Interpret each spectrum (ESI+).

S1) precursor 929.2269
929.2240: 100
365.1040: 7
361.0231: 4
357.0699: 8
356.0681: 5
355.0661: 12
Reads as siloxane background ion. This scan alone may not settle the call. Confidence 0.93. Observed at 11.4 min.

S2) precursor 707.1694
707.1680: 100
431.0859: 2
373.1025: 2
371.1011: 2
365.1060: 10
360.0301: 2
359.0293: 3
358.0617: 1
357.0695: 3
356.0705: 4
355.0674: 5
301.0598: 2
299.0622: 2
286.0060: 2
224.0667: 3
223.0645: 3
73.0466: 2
Reads as siloxane background ion. This scan alone may not settle the call. Confidence 0.93. Observed at 10.0 min.

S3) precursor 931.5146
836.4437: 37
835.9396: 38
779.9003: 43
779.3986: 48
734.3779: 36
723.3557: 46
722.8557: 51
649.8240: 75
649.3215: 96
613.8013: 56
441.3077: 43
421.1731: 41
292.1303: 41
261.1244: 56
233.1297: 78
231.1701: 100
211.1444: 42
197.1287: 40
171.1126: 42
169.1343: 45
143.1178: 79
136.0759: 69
Small ions: 169.1343 C9H17N2O+, 136.0759 C8H10NO+. Often a marker: 136.0759 (tyrosine immonium); isomers are possible. No formula scored well. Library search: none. Observed at 5.3 min.

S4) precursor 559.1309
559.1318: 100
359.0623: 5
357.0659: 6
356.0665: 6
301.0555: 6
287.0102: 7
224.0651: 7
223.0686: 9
Reads as siloxane background ion. This scan alone may not settle the call. Confidence 0.93. Observed at 8.9 min.

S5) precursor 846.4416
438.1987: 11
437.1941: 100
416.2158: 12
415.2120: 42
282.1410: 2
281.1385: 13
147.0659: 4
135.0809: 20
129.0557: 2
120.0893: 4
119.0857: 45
Small ions: 135.0809 C9H11O+, 119.0857 C9H11+. No formula scored well. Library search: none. Observed at 6.3 min.

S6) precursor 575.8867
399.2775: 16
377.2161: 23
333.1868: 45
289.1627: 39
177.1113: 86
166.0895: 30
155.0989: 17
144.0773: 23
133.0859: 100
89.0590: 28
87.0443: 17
Small ions: 144.0773 C5H10N3O2+, 87.0443 C4H7O2+. No formula scored well. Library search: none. Observed at 7.7 min.

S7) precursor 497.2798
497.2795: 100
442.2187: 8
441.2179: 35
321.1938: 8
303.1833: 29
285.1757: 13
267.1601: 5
Likely formula C24H40N4O5S ([M+H]+, ion C24H41N4O5S+). This scan alone may not settle the call. Confidence 0.75. Observed at 8.2 min.
Possible structures for C24H40N4O5S [M+H]+ (probability): Cc1c(C)c(S(=O)(=O)NC(N)=NCCCC(N)C(=O)OC(C)(C)C)c(C)c2c1OC(C)(C)CC2: 0.39 | Cc1c(C)c(S(=O)(=O)NC(N)=NCCCCNC(=O)OC(C)(C)C)c(C)c2c1OC(C)(C)CC2: 0.04 | something else: 0.57
Annotated peaks: m/z 285.1757 C13H25N4OS+ | m/z 303.1833 C16H23N4O2+ (C8H18O3S lost) | m/z 321.1938 C16H25N4O3+ (C8H16O2S lost) | m/z 441.2179 C20H33N4O5S+ (C4H8 lost) | m/z 497.2795 C24H41N4O5S+ (precursor)

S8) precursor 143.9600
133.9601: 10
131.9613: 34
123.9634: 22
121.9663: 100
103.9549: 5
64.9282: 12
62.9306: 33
Reads as inorganic or metal-containing ion. Confidence 0.80. Observed at 11.5 min.

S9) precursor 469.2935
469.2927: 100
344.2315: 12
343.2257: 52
Ion formula probably C27H42NaO5+. Confidence 0.52. Observed at 8.4 min.
Annotated peaks: m/z 343.2257 C20H32NaO3+ (C7H10O2 lost) | m/z 469.2927 C27H42NaO5+ (precursor)

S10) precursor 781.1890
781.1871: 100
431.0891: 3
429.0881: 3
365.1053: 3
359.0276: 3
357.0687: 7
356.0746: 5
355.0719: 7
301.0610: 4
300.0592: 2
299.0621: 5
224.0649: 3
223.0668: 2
Reads as siloxane background ion. Confidence 0.95. Observed at 10.5 min.

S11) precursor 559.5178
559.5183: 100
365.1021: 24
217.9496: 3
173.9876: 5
The ion is C34H68N2NaO2+. This ion alone may not settle the call. Observed at 11.9 min.

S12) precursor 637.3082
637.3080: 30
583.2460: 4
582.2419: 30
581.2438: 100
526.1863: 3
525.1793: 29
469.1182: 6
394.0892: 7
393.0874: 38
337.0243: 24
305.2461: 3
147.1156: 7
Ion formula probably C33H51O8P2+. Confidence 0.58. Observed at 8.7 min.
Possible structures for C33H50O8P2 [M+H]+ (probability): CC(C)(C)c1ccc(OP2(=O)OCC3(CO2)COP(=O)(Oc2ccc(C(C)(C)C)cc2C(C)(C)C)OC3)c(C(C)(C)C)c1: 0.47 | something else: 0.53
Annotated peaks: m/z 337.0243 C11H15O8P2+ | m/z 393.0874 C15H23O8P2+ | m/z 469.1182 C21H27O8P2+ (C12H24 lost) | m/z 525.1793 C25H35O8P2+ (C8H16 lost) | m/z 581.2438 C29H43O8P2+ (C4H8 lost) | m/z 637.3080 C33H51O8P2+ (precursor)

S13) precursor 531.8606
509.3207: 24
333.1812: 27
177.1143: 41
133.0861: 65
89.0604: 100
Small ions: 133.0861 C6H13O3+, 89.0604 C4H9O2+. Often a marker: 133.0861 (polyethylene glycol unit), 89.0604 (polyethylene glycol unit); isomers are possible. No formula scored well. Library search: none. Observed at 7.7 min.

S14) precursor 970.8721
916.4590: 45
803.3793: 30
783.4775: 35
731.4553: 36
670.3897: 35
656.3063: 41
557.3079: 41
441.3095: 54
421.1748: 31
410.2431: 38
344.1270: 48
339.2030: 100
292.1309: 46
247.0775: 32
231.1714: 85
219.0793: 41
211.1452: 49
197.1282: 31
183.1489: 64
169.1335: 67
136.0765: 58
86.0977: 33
Small ions: 136.0765 C8H10NO+. Often a marker: 136.0765 (tyrosine immonium); isomers are possible. No formula scored well. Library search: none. Observed at 5.6 min.

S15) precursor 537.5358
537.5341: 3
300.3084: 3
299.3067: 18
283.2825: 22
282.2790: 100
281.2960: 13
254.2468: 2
[M+H]+ of C34H68N2O2; a weak lead is N-[2-(hexadecanoylamino)ethyl]hexadecanamide, CCCCCCCCCCCCCCCC(=O)NCCNC(=O)CCCCCCCCCCCCCCC or something close to it. Likely class: Fatty Acyls. Confidence 0.68. Observed at 11.9 min.
Possible structures for C34H68N2O2 [M+H]+ (probability): N-[2-(hexadecanoylamino)ethyl]hexadecanamide, CCCCCCCCCCCCCCCC(=O)NCCNC(=O)CCCCCCCCCCCCCCC: 0.68 | something else: 0.32
Annotated peaks: m/z 281.2960 C18H37N2+ | m/z 282.2790 C18H36NO+ | m/z 299.3067 C18H39N2O+ | m/z 537.5341 C34H69N2O2+ (precursor)

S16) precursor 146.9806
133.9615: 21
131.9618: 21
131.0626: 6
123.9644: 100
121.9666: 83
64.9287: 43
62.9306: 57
Reads as inorganic or metal-containing ion. Confidence 0.80. Observed at 11.8 min.

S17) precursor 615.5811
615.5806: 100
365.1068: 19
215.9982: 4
The ion is C38H76N2NaO2+. This ion alone may not settle the call. Observed at 11.8 min.

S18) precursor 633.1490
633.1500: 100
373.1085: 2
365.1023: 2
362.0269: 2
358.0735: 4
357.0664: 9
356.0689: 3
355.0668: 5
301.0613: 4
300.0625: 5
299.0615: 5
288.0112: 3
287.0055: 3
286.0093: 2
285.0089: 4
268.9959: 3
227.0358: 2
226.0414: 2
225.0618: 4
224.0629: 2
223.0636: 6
Reads as siloxane background ion. Confidence 0.95. Observed at 9.5 min.

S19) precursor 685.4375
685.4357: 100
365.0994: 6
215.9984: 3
The ion is C42H63NaO4P+. This ion alone may not settle the call. Observed at 11.8 min.

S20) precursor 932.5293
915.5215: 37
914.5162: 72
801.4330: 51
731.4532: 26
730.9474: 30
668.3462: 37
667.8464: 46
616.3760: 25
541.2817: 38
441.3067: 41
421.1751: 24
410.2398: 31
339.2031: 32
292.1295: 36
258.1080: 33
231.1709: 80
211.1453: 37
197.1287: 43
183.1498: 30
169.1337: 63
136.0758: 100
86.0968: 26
Small ions: 169.1337 C9H17N2O+, 136.0758 C8H10NO+, 86.0968 C5H12N+. Often a marker: 136.0758 (tyrosine immonium), 86.0968 (leucine or isoleucine immonium); isomers are possible. No formula scored well. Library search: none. Observed at 5.5 min.

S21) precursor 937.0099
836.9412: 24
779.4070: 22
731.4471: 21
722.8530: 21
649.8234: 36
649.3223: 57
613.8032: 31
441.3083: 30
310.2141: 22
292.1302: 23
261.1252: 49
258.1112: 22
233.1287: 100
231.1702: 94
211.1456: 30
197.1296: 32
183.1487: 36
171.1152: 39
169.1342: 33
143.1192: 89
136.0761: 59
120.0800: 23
Small ions: 169.1342 C9H17N2O+, 136.0761 C8H10NO+. Often a marker: 136.0761 (tyrosine immonium); isomers are possible. No formula scored well. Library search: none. Observed at 5.3 min.

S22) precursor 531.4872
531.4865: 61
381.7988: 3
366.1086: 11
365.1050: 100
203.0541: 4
The ion is C32H64N2NaO2+. This ion alone may not settle the call. Much of the strong signal is not assigned to this ion. Observed at 11.2 min.

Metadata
Source given for the study: food metagenome
Acquired on: maXis
Study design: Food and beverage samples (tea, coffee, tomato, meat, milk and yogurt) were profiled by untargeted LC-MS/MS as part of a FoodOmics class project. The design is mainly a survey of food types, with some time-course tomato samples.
Sample: extract: ethanol; method: C18 reversed-phase UHPLC, maXis Impact, positive mode; material: yogurt
Dataset: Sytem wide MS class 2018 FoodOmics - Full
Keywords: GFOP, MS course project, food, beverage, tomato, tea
